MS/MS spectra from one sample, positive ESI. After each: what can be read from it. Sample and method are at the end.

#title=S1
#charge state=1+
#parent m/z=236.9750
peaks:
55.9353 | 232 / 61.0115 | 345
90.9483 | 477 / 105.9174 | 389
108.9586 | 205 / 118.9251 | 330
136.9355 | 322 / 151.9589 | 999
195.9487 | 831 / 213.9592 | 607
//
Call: Reads as inorganic or metal-containing ion. Retention time: 108 s.

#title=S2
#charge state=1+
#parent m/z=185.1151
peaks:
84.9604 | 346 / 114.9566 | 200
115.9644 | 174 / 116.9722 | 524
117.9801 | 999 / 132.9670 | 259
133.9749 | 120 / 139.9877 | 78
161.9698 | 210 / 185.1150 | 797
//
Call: Reads as inorganic or metal-containing ion. Retention time: 110 s.

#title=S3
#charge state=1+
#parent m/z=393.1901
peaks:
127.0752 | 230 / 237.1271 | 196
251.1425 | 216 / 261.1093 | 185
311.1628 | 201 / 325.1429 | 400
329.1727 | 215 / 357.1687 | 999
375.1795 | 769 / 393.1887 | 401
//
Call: Ion formula probably C21H29O7+. A better scan would help confirm this. Retention time: 116 s.

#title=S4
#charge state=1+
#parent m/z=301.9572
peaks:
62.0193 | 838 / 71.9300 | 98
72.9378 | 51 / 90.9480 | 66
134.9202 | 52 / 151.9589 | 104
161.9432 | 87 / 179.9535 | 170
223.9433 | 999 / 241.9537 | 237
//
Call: Reads as inorganic or metal-containing ion. Retention time: 118 s.

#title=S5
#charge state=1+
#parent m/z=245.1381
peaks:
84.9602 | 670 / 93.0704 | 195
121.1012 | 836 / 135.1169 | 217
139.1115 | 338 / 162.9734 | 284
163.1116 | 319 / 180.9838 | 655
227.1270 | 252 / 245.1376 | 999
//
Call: Mass differences fit H2O to 227.1270. Retention time: 118 s.

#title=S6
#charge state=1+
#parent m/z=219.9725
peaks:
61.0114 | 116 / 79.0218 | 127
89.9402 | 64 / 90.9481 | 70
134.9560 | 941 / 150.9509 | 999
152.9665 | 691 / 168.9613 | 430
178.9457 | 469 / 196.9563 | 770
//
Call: Reads as inorganic or metal-containing ion. Retention time: 119 s.

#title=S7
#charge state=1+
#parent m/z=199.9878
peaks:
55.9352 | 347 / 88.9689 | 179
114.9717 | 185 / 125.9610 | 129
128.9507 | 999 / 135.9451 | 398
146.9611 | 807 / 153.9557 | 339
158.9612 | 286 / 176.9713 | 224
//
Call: Reads as inorganic or metal-containing ion. Retention time: 120 s.

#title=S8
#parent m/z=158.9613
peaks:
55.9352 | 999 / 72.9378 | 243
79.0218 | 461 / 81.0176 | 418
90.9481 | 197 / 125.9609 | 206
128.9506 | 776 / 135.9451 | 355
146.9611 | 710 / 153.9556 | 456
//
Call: Reads as inorganic or metal-containing ion. Retention time: 124 s.

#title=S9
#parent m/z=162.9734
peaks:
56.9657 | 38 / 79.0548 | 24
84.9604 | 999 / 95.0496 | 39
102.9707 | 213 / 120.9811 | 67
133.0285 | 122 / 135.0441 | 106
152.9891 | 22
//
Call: Reads as calcium adduct ion (CaC3H7O3S+). Retention time: 127 s.

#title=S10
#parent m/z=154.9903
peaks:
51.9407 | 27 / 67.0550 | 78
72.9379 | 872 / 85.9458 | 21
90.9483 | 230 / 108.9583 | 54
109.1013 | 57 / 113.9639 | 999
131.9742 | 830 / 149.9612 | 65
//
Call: Reads as inorganic or metal-containing ion. Retention time: 129 s.

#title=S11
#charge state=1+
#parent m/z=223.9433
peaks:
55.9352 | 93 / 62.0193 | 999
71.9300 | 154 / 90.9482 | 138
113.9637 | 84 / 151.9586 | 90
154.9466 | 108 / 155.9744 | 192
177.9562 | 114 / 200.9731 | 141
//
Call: Reads as inorganic or metal-containing ion. Retention time: 130 s.

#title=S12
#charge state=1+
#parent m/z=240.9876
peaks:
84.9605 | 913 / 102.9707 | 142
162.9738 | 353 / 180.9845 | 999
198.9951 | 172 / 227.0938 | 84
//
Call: Reads as inorganic or metal-containing ion. Retention time: 134 s.

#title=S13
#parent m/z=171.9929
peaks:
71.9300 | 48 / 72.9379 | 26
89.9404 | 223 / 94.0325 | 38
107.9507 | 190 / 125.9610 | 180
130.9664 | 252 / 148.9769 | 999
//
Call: Reads as inorganic or metal-containing ion. Retention time: 134 s.

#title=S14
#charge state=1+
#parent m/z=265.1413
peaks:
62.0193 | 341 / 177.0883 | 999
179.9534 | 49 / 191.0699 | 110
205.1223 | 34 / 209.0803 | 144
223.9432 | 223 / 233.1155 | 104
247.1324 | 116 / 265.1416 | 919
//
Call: Mass differences fit H2O to 247.1324, CH4O to 233.1155, C4H8 to 209.0803. Retention time: 137 s.

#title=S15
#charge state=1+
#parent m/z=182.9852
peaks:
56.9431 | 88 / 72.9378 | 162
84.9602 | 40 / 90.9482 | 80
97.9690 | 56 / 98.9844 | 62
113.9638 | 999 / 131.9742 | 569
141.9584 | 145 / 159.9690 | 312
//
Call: Reads as inorganic or metal-containing ion. Retention time: 140 s.

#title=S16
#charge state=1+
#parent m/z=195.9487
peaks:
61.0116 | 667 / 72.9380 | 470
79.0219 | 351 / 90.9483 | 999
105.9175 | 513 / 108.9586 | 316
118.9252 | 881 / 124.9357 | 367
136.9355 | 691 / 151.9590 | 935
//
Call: Reads as inorganic or metal-containing ion. Retention time: 141 s.

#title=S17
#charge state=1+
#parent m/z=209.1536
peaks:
109.0651 | 999 C7H9O+ / 109.1014 | 232 C8H13+
123.0806 | 113 C8H11O+ loss of C5H10O / 134.9197 | 138
135.0804 | 319 C9H11O+ loss of C4H10O / 167.9533 | 148
173.1323 | 119 C13H17+ loss of 2 H2O / 185.9642 | 517
191.1427 | 342 C13H19O+ loss of H2O / 209.1537 | 145 C13H21O2+ (precursor)
//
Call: Ion C13H21O2+, likely [M+H]+ of C13H20O2; structure open. Retention time: 142 s.

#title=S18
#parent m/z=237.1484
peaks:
118.9251 | 69 / 151.9589 | 108
159.1169 | 203 C12H15+ loss of C2H6O3 / 163.0754 | 74 C10H11O2+ loss of C4H10O
177.1275 | 66 C12H17O+ loss of C2H4O2 / 181.0859 | 141 C10H13O3+ loss of C4H8
195.9487 | 94 / 213.9591 | 69
219.1379 | 70 C14H19O2+ loss of H2O / 237.1484 | 999 C14H21O3+ (precursor)
//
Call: Ion C14H21O3+, likely [M+H]+ of C14H20O3; structure open. Retention time: 143 s.

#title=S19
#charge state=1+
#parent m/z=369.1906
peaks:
99.0445 | 260 C5H7O2+ / 171.1167 | 220 C13H15+
175.1117 | 185 C12H15O+ / 199.1116 | 359 C14H15O+
217.1221 | 302 C14H17O2+ / 227.1061 | 184
245.1169 | 382 / 263.1273 | 315
281.1378 | 370 / 369.1902 | 999 C19H29O7+ (precursor)
//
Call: Ion C19H29O7+, likely [M+H]+ of C19H28O7; structure open. Retention time: 144 s.

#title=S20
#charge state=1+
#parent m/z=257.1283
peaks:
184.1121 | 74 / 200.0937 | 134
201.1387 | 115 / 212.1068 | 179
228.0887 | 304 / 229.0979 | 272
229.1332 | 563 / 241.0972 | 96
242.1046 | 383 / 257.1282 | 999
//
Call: Ion formula C15H17N2O2+; adduct and structure open. Retention time: 144 s.

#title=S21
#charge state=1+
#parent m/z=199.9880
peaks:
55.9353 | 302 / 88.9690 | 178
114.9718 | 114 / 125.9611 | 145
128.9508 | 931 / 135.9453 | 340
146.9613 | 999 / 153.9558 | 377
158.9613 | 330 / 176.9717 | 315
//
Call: Reads as inorganic or metal-containing ion. Retention time: 148 s.

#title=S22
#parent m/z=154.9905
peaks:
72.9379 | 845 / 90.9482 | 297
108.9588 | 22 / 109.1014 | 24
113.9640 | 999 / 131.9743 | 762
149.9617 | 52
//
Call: Reads as inorganic or metal-containing ion. Retention time: 150 s.

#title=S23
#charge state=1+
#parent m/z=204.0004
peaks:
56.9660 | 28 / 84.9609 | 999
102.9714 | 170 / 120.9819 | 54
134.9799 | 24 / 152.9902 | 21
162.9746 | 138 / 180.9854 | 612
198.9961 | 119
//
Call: Reads as inorganic or metal-containing ion. Retention time: 153 s.

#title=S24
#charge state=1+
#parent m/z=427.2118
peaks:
57.0708 | 999 C4H9+ / 197.0960 | 206 C14H13O+
221.1325 | 320 C17H17+ / 233.1329 | 162 C18H17+
249.1270 | 219 / 251.1427 | 152
277.1217 | 276 / 279.1377 | 195
295.1327 | 287 C19H19O3+ / 325.1431 | 236
//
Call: Ion formula probably C25H31O6+. Retention time: 161 s.

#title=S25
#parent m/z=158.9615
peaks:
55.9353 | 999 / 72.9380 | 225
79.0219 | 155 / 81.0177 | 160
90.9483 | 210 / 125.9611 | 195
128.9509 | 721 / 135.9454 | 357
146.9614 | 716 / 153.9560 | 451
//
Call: Reads as inorganic or metal-containing ion. Retention time: 165 s.

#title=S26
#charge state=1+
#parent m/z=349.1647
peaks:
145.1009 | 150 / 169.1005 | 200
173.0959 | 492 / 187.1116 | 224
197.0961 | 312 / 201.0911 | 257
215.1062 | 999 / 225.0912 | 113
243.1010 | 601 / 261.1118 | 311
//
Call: Ion formula C19H25O6+; adduct and structure open. Retention time: 166 s.

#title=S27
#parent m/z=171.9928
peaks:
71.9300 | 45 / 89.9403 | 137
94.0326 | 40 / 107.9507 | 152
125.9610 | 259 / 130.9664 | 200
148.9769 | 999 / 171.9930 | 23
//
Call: Reads as inorganic or metal-containing ion. Retention time: 168 s.

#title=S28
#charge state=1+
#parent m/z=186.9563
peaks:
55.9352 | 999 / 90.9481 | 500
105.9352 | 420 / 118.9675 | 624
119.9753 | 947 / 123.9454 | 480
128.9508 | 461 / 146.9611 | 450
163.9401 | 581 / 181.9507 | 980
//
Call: Reads as inorganic or metal-containing ion. Retention time: 169 s.

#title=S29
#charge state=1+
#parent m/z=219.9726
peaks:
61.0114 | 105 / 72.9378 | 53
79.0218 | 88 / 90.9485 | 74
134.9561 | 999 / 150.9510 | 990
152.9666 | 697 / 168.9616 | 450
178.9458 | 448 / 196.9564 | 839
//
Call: Reads as inorganic or metal-containing ion. Retention time: 170 s.

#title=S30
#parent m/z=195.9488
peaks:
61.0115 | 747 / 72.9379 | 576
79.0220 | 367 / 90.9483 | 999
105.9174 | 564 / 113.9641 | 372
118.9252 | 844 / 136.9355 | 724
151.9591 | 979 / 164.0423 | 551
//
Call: Reads as inorganic or metal-containing ion. Retention time: 170 s.

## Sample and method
Organism: Quassia africana
Mass spectrometer: Q Exactive
Preparation in this study: Leaves extracted with 100% ethyl acetate, C18 solid phase extraction, reverse phase C18 LC-MS on Q Exactive, positive electrospray ionization.
Study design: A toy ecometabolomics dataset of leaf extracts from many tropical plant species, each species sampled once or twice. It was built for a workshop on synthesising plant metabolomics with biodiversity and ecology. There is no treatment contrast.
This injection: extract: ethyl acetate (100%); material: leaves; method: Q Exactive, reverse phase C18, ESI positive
Dataset: sdiv ecometabolomics toydataset
Accession: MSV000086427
